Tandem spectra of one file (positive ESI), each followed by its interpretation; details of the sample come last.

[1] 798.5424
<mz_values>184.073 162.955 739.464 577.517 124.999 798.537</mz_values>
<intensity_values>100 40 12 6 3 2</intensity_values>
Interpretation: Ion C42H82KNO8P+, likely [M+K]+ of C42H82NO8P; structure open. Estimated probability 0.88. RT = 56.6 min.
Peaks: 798.537 = C42H82KNO8P+ (precursor); 739.464 = C39H73KO8P+ loss of C3H9N; 162.955 = C2H5KO4P+

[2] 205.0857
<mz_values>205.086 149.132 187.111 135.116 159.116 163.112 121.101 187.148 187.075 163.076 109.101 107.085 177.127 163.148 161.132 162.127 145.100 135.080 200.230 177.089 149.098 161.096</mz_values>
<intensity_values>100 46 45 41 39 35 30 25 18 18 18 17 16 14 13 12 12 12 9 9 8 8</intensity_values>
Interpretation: Tentative composition C12H13O3+. This spectrum alone may not be enough to confirm it. RT = 56.7 min

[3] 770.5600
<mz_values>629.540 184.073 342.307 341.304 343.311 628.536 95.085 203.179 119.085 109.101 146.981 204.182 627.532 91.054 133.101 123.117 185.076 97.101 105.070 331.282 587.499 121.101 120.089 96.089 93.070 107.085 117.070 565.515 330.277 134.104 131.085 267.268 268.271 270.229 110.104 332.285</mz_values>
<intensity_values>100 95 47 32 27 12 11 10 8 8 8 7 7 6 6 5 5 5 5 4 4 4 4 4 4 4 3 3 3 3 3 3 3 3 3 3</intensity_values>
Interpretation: Losses from the precursor: C2H8NO4P to 629.540. Fragments with one fitting formula: 133.101 C10H13+, 119.085 C9H11+, 109.101 C8H13+, 95.085 C7H11+, 91.054 C7H7+. RT = 56.9 min

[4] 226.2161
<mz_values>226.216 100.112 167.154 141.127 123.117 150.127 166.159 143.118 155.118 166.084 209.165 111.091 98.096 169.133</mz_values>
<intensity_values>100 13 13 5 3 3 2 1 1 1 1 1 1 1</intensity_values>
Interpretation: Tentative composition C14H28NO+. This spectrum alone may not be enough to confirm it. Estimated probability 0.79. RT = 57.2 min.
Peaks: 226.216 = C14H28NO+ (precursor); 166.159 = C11H20N+ loss of C3H8O; 141.127 = C9H17O+ loss of C5H11N; 123.117 = C9H15+ loss of C5H13NO; 100.112 = C6H14N+ loss of C8H14O; 98.096 = C6H12N+ loss of C8H16O

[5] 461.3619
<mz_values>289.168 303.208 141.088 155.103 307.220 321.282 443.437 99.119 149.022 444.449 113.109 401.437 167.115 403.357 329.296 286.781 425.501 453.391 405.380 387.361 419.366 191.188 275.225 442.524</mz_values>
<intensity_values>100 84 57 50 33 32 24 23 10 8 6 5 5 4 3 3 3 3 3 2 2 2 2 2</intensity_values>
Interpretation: Ion formula C29H49O4+; adduct and structure open. A better scan would help confirm this. Much of the strong signal is not assigned to this ion. RT = 57.5 min

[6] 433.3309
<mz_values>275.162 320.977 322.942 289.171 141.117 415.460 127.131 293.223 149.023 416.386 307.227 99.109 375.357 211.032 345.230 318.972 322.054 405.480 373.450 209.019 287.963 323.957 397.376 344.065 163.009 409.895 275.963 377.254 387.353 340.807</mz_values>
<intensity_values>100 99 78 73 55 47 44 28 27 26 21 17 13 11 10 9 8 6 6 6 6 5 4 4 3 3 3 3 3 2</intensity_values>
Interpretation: Tentative composition C27H45O4+. Much of the strong signal is not assigned to this ion. RT = 57.7 min

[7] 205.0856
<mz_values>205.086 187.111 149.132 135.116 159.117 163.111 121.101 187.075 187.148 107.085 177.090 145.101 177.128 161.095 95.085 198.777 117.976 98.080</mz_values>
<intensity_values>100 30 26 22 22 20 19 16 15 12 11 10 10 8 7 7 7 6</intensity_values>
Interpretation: Tentative composition C12H13O3+. RT = 57.7 min

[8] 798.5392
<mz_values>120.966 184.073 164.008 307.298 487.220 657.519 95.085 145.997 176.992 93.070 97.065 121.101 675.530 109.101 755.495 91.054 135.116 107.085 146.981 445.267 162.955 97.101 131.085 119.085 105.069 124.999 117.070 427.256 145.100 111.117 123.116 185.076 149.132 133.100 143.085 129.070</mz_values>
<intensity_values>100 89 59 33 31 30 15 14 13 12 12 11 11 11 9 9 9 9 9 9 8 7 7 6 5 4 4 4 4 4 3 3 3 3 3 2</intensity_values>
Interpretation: Ion formula C45H78NNaO7P+; adduct and structure open. Estimated probability 0.94. RT = 57.9 min.
Peaks: 755.495 = C43H73NaO7P+ loss of C2H5N; 657.519 = C43H70NaO3+ loss of C2H8NO4P; 487.220 = C25H37NaO6P+; 176.992 = C3H7NaO5P+; 164.008 = C2H8NNaO4P+; 146.981 = C2H5NaO4P+; 145.997 = C2H6NNaO3P+; 145.100 = C11H13+; 135.116 = C10H15+; 131.085 = C10H11+; 121.101 = C9H13+; 119.085 = C9H11+; 117.070 = C9H9+; 109.101 = C8H13+; 107.085 = C8H11+; 105.069 = C8H9+; 97.101 = C7H13+; 97.065 = C6H9O+; 95.085 = C7H11+; 93.070 = C7H9+; 91.054 = C7H7+

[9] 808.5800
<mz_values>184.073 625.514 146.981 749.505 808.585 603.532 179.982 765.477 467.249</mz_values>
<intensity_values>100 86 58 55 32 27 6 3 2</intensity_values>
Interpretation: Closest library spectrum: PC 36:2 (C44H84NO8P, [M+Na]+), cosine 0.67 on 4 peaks; too weak to name it. Losses from the precursor: C3H9N to 749.505. RT = 57.9 min

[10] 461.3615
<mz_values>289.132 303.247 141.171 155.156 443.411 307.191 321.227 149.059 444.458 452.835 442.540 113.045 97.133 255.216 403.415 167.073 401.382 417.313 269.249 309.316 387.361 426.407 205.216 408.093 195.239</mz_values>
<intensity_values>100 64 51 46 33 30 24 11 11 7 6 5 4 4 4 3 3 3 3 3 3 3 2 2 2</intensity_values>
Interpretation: Tentative composition C29H49O4+. A better scan would help confirm this. Much of the strong signal is not assigned to this ion. RT = 58.8 min

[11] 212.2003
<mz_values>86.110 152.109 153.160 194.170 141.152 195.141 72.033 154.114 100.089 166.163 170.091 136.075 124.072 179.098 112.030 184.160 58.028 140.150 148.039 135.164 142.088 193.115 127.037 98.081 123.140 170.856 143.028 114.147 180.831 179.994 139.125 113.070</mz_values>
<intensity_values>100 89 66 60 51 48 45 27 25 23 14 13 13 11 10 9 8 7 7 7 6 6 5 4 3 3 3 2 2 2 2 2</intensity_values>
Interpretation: Tentative composition C13H26NO+. Much of the strong signal is not assigned to this ion. RT = 59.6 min

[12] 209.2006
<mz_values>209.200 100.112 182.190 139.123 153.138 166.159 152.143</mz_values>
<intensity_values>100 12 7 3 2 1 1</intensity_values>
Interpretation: Ion C13H25N2+, likely [M+H]+ of C13H24N2; structure open. Estimated probability 0.82. RT = 59.6 min.
Peaks: 209.200 = C13H25N2+ (precursor); 182.190 = C12H24N+ loss of HCN; 166.159 = C11H20N+ loss of C2H5N; 153.138 = C9H17N2+ loss of C4H8; 152.143 = C10H18N+ loss of C3H7N; 139.123 = C8H15N2+ loss of C5H10; 100.112 = C6H14N+ loss of C7H11N

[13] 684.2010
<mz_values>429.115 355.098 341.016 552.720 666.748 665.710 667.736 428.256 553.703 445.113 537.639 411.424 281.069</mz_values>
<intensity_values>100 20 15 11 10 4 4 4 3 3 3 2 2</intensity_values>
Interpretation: Reads as siloxane background ion. A better scan would help confirm this. Estimated probability 0.93. RT = 59.7 min

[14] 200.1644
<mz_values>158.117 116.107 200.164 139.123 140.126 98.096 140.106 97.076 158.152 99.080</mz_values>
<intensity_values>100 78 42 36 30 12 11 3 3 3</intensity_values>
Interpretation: Ion C11H22NO2+, likely [M+H]+ of C11H21NO2; structure open. Estimated probability 0.74. RT = 60.3 min.
Peaks: 200.164 = C11H22NO2+ (precursor); 158.117 = C8H16NO2+ loss of C3H6; 140.106 = C8H14NO+ loss of C3H8O; 116.107 = C6H14NO+ loss of C5H8O; 98.096 = C6H12N+ loss of C5H10O2

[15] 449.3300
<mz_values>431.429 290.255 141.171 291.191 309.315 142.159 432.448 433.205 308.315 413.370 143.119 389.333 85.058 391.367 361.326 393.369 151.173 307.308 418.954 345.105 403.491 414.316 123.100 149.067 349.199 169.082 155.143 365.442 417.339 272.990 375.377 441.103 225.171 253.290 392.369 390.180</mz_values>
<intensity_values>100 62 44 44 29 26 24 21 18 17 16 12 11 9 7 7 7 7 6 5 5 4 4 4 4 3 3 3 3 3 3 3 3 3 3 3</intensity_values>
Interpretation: Fragments with one fitting formula: 143.119 C7H15N2O+, 142.159 C9H20N+. RT = 60.6 min

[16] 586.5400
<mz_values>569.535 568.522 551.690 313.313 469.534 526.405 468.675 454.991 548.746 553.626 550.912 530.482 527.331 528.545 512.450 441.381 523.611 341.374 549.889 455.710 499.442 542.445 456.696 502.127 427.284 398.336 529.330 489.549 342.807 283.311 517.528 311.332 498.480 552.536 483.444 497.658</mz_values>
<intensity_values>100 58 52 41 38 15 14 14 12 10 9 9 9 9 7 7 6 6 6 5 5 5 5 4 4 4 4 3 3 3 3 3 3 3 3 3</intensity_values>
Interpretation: Tentative composition C35H72NO5+. RT = 60.8 min

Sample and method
Sample origin: Homo sapiens
Mass spectrometer: LTQ Orbitrap Velos
Preparation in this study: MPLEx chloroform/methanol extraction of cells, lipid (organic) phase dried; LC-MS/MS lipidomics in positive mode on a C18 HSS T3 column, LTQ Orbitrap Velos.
Material: primary lung fibroblasts
Method: lipidomics LC-MS/MS, HSST3 column, positive mode
Time: 36 h
Treatment: icMERS-CoV infection
Data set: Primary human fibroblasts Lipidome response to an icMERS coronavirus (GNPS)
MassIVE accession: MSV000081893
